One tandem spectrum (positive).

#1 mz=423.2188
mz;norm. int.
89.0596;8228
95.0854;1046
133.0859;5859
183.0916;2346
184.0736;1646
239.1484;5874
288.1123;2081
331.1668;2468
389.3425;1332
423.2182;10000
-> Best ion formula, uncertain: C27H27N4O+. This scan alone may not settle the call. RT = 5.4 min

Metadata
Species: Homo sapiens
Acquired on: Q Exactive
Preparation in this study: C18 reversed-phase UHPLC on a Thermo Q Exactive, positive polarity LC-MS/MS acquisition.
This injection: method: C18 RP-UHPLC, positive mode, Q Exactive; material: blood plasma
Dataset: ONR HumanStudy
